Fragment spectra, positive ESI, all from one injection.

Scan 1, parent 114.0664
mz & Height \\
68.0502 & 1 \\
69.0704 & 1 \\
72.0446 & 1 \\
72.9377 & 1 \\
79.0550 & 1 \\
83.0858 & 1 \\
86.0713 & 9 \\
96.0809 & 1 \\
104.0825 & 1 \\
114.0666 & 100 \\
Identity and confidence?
Tentatively Creatinine, CN1CC(=O)NC1=N (C4H7N3O, [M+H]+). (p = 0.53).
Peak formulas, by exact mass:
  m/z 72.0446 C3H6NO+
  m/z 86.0713 C3H8N3+
  m/z 114.0666 C4H8N3O+ precursor
Candidates, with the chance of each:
  0.53 Creatinine, CN1CC(=O)NC1=N as [M+H]+
  0.07 Creatine, CN(CC(=O)O)C(=N)N as [M+H-H2O]+
  0.40 other

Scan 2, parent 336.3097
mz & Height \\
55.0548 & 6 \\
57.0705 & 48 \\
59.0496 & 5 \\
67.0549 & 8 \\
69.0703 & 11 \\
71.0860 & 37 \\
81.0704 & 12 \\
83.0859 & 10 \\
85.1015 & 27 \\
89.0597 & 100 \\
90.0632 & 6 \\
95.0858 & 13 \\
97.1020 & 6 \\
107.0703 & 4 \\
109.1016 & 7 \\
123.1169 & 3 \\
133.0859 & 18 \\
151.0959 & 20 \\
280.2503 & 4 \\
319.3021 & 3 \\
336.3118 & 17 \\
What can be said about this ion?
[M+NH4]+ of C18H38O4; probably Triethylene Glycol Monododecyl Ether, CCCCCCCCCCCCOCCOCCOCCO or a near isomer. Likely class: Organooxygen compounds. (p = 0.76).
Peak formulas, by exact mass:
  m/z 55.0548 C4H7+
  m/z 57.0705 C4H9+
  m/z 59.0496 C3H7O+
  m/z 67.0549 C5H7+
  m/z 69.0703 C5H9+
  m/z 71.0860 C5H11+
  m/z 81.0704 C6H9+
  m/z 83.0859 C6H11+
  m/z 85.1015 C6H13+
  m/z 95.0858 C7H11+
  m/z 97.1020 C7H13+
  m/z 109.1016 C8H13+
  m/z 336.3118 C18H42NO4+ precursor
Candidates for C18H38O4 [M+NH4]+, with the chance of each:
  0.76 Triethylene Glycol Monododecyl Ether, CCCCCCCCCCCCOCCOCCOCCO
  0.03 2-[2-[2-(10-methylundecoxy)ethoxy]ethoxy]ethanol, CC(C)CCCCCCCCCOCCOCCOCCO
  0.21 other

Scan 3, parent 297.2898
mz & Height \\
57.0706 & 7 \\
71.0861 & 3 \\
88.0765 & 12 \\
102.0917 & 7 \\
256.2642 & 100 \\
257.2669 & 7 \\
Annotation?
Tentative composition C18H37N2O+. (p = 0.77).
Peak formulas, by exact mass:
  m/z 57.0706 C4H9+
  m/z 88.0765 C4H10NO+
  m/z 102.0917 C5H12NO+
  m/z 256.2642 C16H34NO+

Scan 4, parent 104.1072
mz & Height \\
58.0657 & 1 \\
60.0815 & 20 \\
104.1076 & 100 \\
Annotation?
Likely Choline, C[N+](C)(C)CCO (C5H14NO, [M]+). (p = 0.83).
Peak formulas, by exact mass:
  m/z 58.0657 C3H8N+ dimethyliminium
  m/z 60.0815 C3H10N+ protonated trimethylamine
  m/z 104.1076 C5H14NO+ precursor
Candidates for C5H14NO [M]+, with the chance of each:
  0.83 Choline, C[N+](C)(C)CCO
  0.17 other

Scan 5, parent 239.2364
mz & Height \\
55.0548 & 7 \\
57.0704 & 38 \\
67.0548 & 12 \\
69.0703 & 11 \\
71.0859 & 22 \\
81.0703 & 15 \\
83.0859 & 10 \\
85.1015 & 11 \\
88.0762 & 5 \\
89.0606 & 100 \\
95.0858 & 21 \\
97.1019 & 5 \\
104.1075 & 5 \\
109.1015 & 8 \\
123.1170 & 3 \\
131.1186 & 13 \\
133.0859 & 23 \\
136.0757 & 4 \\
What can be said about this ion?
Tentative composition C16H31O+. Another ion of the same compound would help confirm this. (p = 0.79).
Peak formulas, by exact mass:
  m/z 55.0548 C4H7+
  m/z 57.0704 C4H9+
  m/z 67.0548 C5H7+
  m/z 69.0703 C5H9+
  m/z 71.0859 C5H11+
  m/z 81.0703 C6H9+
  m/z 83.0859 C6H11+
  m/z 85.1015 C6H13+
  m/z 95.0858 C7H11+
  m/z 97.1019 C7H13+
  m/z 109.1015 C8H13+

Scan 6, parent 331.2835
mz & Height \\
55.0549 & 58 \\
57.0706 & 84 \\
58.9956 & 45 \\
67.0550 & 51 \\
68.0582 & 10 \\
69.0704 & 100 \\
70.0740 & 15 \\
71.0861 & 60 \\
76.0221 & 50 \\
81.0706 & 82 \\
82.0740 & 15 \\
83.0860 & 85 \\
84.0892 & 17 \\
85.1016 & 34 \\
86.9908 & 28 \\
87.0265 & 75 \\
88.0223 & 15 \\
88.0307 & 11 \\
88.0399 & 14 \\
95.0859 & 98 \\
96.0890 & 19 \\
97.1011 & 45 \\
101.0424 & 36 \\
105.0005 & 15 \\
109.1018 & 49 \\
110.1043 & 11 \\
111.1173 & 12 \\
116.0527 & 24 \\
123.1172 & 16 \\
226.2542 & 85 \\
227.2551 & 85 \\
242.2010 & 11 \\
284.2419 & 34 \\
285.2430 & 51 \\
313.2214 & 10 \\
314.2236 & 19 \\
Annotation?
Tentative composition C19H39O4+. (p = 0.86).
Peak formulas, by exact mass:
  m/z 55.0549 C4H7+
  m/z 57.0706 C4H9+
  m/z 67.0550 C5H7+
  m/z 69.0704 C5H9+
  m/z 71.0861 C5H11+
  m/z 81.0706 C6H9+
  m/z 83.0860 C6H11+
  m/z 85.1016 C6H13+
  m/z 95.0859 C7H11+
  m/z 97.1011 C7H13+
  m/z 109.1018 C8H13+
  m/z 111.1173 C8H15+
  m/z 123.1172 C9H15+
  m/z 285.2430 C17H33O3+

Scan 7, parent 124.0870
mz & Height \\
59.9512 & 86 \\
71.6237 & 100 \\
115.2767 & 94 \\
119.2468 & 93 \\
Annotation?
The ion is C6H10N3+. This scan alone may not settle the call. Much of the strong signal is not assigned to this ion.

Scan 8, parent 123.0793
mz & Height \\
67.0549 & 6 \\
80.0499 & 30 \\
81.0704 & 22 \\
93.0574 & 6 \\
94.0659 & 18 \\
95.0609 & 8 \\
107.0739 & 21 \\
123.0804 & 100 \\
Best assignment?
Low-mass fragments fit 95.0609 C5H7N2+, 94.0659 C6H8N+, 81.0704 C6H9+, 80.0499 C5H6N+, 67.0549 C5H7+. No confident formula. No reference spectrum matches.

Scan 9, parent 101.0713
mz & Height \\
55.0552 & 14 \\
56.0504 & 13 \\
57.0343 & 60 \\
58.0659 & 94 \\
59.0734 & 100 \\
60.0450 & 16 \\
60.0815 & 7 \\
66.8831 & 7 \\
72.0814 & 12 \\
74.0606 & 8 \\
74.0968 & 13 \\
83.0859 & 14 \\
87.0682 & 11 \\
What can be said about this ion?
Neutral losses: HNCO to 58.0659, CH3NO to 56.0504. Low-mass fragments fit 74.0606 C3H8NO+, 60.0450 C2H6NO+. No confident formula. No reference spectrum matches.

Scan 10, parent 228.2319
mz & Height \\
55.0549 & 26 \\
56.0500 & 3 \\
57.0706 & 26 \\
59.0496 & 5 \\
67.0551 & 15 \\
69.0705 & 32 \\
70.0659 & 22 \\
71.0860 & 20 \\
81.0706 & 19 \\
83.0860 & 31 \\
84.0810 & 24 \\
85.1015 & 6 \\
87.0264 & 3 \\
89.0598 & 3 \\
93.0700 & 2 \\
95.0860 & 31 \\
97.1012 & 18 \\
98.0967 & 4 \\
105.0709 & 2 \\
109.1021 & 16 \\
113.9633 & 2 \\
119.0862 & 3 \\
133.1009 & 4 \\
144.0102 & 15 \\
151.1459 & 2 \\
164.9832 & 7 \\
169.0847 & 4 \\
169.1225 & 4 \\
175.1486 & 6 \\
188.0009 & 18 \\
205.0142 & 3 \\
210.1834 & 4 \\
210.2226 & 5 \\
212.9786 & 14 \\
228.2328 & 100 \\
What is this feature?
Likely formula C14H29NO ([M+H]+, ion C14H30NO+). (p = 0.83).
Peak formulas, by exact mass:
  m/z 55.0549 C4H7+
  m/z 56.0500 C3H6N+
  m/z 57.0706 C4H9+
  m/z 59.0496 C3H7O+
  m/z 67.0551 C5H7+
  m/z 69.0705 C5H9+
  m/z 70.0659 C4H8N+
  m/z 71.0860 C5H11+
  m/z 81.0706 C6H9+
  m/z 83.0860 C6H11+
  m/z 84.0810 C5H10N+
  m/z 85.1015 C6H13+
  m/z 93.0700 C7H9+
  m/z 95.0860 C7H11+
  m/z 97.1012 C7H13+
  m/z 98.0967 C6H12N+
  m/z 109.1021 C8H13+
  m/z 210.2226 C14H28N+
  m/z 228.2328 C14H30NO+ precursor

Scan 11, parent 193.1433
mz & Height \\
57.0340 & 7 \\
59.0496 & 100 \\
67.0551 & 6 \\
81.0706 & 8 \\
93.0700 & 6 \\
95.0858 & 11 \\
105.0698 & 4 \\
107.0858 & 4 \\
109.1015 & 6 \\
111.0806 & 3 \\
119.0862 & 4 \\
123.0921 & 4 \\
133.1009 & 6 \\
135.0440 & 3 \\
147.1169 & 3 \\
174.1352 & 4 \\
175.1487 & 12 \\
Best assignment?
Tentative composition C9H21O4+. This spectrum alone may not be enough to confirm it. (p = 0.82).
Peak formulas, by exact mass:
  m/z 57.0340 C3H5O+
  m/z 59.0496 C3H7O+
  m/z 67.0551 C5H7+
  m/z 81.0706 C6H9+
  m/z 93.0700 C7H9+
  m/z 95.0858 C7H11+
  m/z 107.0858 C8H11+
  m/z 109.1015 C8H13+
Candidates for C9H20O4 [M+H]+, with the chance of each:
  0.24 2-[2-(2-hydroxypropoxy)propoxy]propan-1-ol, CC(O)COC(C)COC(C)CO
  0.05 3-[3-(3-hydroxypropoxy)propoxy]propan-1-ol, OCCCOCCCOCCCO
  0.71 other

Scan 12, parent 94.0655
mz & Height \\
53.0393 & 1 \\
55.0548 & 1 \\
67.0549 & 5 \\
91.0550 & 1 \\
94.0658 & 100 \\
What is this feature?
Tentative composition C6H8N+. (p = 0.74).
Peak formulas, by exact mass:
  m/z 53.0393 C4H5+
  m/z 55.0548 C4H7+
  m/z 67.0549 C5H7+
  m/z 94.0658 C6H8N+ precursor

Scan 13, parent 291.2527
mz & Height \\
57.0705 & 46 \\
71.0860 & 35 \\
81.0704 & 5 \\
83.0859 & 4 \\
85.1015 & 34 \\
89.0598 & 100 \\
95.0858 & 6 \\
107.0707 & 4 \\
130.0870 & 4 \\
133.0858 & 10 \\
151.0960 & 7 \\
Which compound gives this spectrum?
Tentatively 2-[2-(2-decoxyethoxy)ethoxy]ethanol, CCCCCCCCCCOCCOCCOCCO or a related isomer (C16H34O4, [M+H]+). (p = 0.53).
Peak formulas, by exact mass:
  m/z 57.0705 C4H9+
  m/z 71.0860 C5H11+
  m/z 81.0704 C6H9+
  m/z 85.1015 C6H13+
  m/z 95.0858 C7H11+
  m/z 151.0960 C6H15O4+
Candidates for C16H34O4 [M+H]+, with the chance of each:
  0.53 2-[2-(2-decoxyethoxy)ethoxy]ethanol, CCCCCCCCCCOCCOCCOCCO
  0.04 2-[2-(2-decan-2-yloxyethoxy)ethoxy]ethanol, CCCCCCCCC(C)OCCOCCOCCO
  0.43 other

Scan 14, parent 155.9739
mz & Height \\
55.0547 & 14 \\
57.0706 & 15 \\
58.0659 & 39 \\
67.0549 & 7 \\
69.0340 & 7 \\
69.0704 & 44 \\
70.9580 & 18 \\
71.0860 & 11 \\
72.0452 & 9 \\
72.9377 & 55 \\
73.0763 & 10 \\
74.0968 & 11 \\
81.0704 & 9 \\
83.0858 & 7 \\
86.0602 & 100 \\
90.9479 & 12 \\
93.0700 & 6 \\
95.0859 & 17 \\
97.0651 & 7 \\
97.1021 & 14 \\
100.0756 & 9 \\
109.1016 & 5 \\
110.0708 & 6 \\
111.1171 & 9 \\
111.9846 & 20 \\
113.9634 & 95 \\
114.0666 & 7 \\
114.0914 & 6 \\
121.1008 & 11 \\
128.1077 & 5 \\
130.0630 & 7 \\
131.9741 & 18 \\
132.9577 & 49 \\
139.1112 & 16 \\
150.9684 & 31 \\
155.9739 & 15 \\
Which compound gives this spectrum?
Probably not a sample metabolite as such: iron adduct ion, FeC4H6NO2+. (p = 0.97).

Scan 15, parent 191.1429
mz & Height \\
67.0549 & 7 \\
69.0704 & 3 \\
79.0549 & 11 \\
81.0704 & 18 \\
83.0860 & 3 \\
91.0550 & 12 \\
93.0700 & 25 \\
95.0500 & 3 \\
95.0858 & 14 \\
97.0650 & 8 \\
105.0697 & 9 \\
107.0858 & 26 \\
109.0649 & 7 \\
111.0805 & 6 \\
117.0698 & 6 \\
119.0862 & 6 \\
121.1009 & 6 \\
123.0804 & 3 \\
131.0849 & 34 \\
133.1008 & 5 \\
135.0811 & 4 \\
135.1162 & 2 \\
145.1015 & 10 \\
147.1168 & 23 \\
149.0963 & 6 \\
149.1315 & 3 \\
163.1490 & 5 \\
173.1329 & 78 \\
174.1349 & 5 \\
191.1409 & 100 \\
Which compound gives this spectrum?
Neutral losses: H2O to 173.1329, C2H6O to 145.1015. Low-mass fragments fit 173.1329 C13H17+, 163.1490 C12H19+, 149.0963 C10H13O+, 147.1168 C11H15+, 145.1015 C11H13+, 135.0811 C9H11O+, 119.0862 C9H11+, 117.0698 C9H9+, 111.0805 C7H11O+, 109.0649 C7H9O+, 107.0858 C8H11+, 105.0697 C8H9+, 97.0650 C6H9O+, 95.0858 C7H11+, 93.0700 C7H9+, 81.0704 C6H9+, 79.0549 C6H7+, 67.0549 C5H7+. No confident formula. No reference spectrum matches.

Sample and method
Species named by the depositors: Rattus norvegicus
Instrument: Thermo Q Exactive HF-X Orbitrap
Method: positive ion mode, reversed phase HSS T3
Sample: chromatography: Reversed phase; ACQUITY UPLC HSS T3 (100 x 2.1mm,1.8um); material: Rat H9C2 cell line
Data set: The metabolic effects of succinylation and desuccinylation of HADHB at lysine 292
